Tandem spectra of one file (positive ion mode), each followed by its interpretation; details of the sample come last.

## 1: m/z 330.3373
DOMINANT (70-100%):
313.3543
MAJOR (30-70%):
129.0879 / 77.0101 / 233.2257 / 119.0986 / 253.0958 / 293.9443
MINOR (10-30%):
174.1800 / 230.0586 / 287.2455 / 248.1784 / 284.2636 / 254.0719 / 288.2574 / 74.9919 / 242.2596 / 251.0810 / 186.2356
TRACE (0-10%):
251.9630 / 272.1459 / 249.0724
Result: Ion formula probably C20H44NO2+. This scan alone may not settle the call. Much of the strong signal is not assigned to this ion. Retention 886 s.

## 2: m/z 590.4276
DOMINANT (70-100%):
133.0862 / 291.2323 [C19H31O2+]
MAJOR (30-70%):
247.2056 [C17H27O+] / 165.0914 [C10H13O2+]
MINOR (10-30%):
121.0651 [C8H9O+] / 177.1128 / 209.1171 [C12H17O3+] / 147.0807 [C10H11O+] / 324.0640
TRACE (0-10%):
211.1340 [C12H19O3+] / 123.9092 / 479.8994 / 395.7950 / 169.2116 / 126.0689 / 526.4773 / 139.9867
Result: Tentatively CCCCCCCCCc1ccc(OCCOCCOCCOCCOCCOCCOCCOCCO)cc1 or a related isomer (C31H56O9, [M+NH4]+). Confidence 0.52. Retention 887 s.
Chance of each structure for C31H56O9 [M+NH4]+: CCCCCCCCCc1ccc(OCCOCCOCCOCCOCCOCCOCCOCCO)cc1 (34%) | CCC(C)CCC(CC)c1ccc(OCCOCCOCCOCCOCCOCCOCCOCCO)cc1 (4%) | CCCCCCC(C)(C)c1ccc(OCCOCCOCCOCCOCCOCCOCCOCCO)cc1 (4%) | CCCCC(CCCC)c1ccc(OCCOCCOCCOCCOCCOCCOCCOCCO)cc1 (3%) | something else (55%)

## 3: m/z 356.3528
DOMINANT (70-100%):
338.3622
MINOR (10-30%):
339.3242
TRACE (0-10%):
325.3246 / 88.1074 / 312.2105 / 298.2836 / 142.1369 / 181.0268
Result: Ion formula C22H46NO2+; adduct and structure open. This scan alone may not settle the call. Much of the strong signal is not assigned to this ion. Retention 889 s.

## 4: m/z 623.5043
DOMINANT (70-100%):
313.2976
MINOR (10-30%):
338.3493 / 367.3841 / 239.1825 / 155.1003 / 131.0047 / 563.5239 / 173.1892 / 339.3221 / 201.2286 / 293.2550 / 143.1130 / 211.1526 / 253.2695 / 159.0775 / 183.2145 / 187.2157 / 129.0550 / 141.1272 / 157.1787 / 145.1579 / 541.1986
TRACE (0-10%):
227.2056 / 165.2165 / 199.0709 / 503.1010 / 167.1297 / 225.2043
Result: Ion formula C41H67O4+; adduct and structure open. This scan alone may not settle the call. Much of the strong signal is not assigned to this ion. Retention 892 s.

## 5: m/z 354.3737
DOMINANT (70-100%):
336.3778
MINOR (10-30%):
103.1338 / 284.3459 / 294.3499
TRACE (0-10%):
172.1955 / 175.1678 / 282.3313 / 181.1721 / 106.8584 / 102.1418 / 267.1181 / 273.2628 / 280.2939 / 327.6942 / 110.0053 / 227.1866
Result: Ion formula probably C23H48NO+. This scan alone may not settle the call. Much of the strong signal is not assigned to this ion. Retention 898 s.

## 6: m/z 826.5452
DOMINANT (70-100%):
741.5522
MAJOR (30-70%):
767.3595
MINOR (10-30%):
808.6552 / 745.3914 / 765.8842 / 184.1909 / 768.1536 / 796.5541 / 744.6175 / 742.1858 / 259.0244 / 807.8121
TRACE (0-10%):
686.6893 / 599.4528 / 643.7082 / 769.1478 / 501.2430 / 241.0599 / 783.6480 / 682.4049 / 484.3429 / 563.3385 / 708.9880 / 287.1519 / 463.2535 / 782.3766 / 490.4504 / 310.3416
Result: Ion formula probably C41H81NO13P+. This ion alone may not settle the call. Much of the strong signal is not assigned to this ion. Retention 900 s.

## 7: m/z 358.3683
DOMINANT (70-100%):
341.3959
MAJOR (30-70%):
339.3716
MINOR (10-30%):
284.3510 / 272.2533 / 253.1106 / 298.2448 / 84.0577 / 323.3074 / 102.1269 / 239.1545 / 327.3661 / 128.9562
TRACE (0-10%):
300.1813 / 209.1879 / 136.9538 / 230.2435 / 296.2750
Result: Ion formula probably C22H48NO2+. Retention 901 s.

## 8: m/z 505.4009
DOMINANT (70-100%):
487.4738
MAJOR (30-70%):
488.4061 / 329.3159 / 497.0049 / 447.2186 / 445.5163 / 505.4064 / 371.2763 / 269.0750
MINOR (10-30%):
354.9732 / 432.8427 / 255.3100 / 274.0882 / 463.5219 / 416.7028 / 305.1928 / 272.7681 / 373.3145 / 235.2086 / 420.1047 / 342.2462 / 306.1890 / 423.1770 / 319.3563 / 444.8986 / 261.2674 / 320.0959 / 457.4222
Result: Ion formula probably C30H53N2O4+. This scan alone may not settle the call. Much of the strong signal is not assigned to this ion. Retention 902 s.

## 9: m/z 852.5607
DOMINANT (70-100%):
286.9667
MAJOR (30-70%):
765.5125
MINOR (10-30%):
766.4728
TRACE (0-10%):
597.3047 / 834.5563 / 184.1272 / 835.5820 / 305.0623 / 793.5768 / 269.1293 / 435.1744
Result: Ion formula probably C43H83NO13P+. This ion alone may not settle the call. Retention 902 s.

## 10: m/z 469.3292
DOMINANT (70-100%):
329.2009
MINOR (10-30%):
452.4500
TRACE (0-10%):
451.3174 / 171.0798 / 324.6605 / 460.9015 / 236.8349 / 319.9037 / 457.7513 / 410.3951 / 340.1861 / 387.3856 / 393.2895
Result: Ion formula probably C28H46NaO4+. This scan alone may not settle the call. Much of the strong signal is not assigned to this ion. Retention 904 s.

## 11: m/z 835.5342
DOMINANT (70-100%):
650.4907
MINOR (10-30%):
575.4882 [C33H67O7+] / 649.4846 [C42H65O5+]
TRACE (0-10%):
265.8486 / 775.7936 / 817.5096 / 750.5545 / 747.5327 / 816.7959 / 282.9826 / 818.6604 / 570.7687 / 776.8849
Result: Ion formula probably C48H76NaO10+. This scan alone may not settle the call. Confidence 0.69. Retention 905 s.

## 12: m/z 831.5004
DOMINANT (70-100%):
283.0000
MAJOR (30-70%):
549.5659
MINOR (10-30%):
571.5417 [C37H72NaO2+] / 646.6625
TRACE (0-10%):
645.6628 / 589.6724 / 743.6161 / 744.5701 / 624.6208 / 732.6715 / 773.4537 / 207.8878 / 265.0597 / 575.5793 / 813.2332
Result: Probably PI 32:1, C41H77O13P, as [M+Na]+. This scan alone may not settle the call. Confidence 0.72. Retention 905 s.

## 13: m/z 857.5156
DOMINANT (70-100%):
282.9858
MAJOR (30-70%):
597.5064 [C34H70NaO6+] / 575.5009 [C35H68NaO4+]
TRACE (0-10%):
671.5540 / 615.4989 / 672.6198 / 769.4415 / 770.5426 / 649.5234 / 264.9977 / 208.0290
Result: Probably PI 34:2, C43H79O13P, as [M+Na]+. This scan alone may not settle the call. Confidence 0.75. Retention 914 s.

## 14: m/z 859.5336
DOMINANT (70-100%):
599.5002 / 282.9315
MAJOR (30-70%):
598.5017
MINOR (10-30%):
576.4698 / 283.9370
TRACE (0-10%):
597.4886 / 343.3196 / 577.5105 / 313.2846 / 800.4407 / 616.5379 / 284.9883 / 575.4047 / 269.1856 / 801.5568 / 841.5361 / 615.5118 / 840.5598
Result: Ion formula probably C45H80O13P+. This scan alone may not settle the call. Retention 915 s.

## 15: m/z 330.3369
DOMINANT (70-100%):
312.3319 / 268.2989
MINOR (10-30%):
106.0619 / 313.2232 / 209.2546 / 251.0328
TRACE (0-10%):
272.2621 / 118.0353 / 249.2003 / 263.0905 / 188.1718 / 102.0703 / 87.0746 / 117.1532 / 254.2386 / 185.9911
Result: Ion formula probably C20H44NO2+. Much of the strong signal is not assigned to this ion. Retention 917 s.

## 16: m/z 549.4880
DOMINANT (70-100%):
313.2387 [C18H33O4+]
MAJOR (30-70%):
237.1847 [C15H25O2+]
MINOR (10-30%):
239.2264 / 265.1740
TRACE (0-10%):
211.1936 / 135.0048 / 475.5625 / 137.0409 / 219.1656 / 121.1142 / 123.0659 [C4H11O4+] / 149.0609 / 311.2812 / 293.2497 / 531.5678 / 341.3321 / 247.1745 / 532.3970 / 163.1556 / 151.0344 / 209.1111
Result: Ion formula probably C35H65O4+. Confidence 0.59. Retention 917 s.

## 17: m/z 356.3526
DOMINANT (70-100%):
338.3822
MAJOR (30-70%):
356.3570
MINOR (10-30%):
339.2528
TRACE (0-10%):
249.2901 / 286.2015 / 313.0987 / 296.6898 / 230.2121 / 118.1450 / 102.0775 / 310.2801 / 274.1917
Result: Ion formula C22H46NO2+; adduct and structure open. Much of the strong signal is not assigned to this ion. Retention 919 s.

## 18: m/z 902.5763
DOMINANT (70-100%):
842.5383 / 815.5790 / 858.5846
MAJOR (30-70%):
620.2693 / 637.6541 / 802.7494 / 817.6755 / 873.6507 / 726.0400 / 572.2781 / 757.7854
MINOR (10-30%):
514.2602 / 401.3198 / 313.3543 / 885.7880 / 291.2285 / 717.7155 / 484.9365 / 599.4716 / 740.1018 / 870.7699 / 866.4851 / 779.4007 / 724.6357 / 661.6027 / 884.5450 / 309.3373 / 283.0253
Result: Ion formula probably C47H85NO13P+. Retention 922 s.

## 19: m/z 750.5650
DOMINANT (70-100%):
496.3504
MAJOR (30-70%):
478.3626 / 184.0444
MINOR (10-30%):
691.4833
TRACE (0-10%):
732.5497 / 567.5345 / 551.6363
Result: Ion formula probably C40H81NO9P+. This scan alone may not settle the call. Retention 922 s.

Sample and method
Sample origin: Homo sapiens
Acquired on: LTQ Orbitrap Velos
Sample: material: cells; treatment: viral protein orf10 plasmid; strain: HEK293T; time: 48 h
Dataset: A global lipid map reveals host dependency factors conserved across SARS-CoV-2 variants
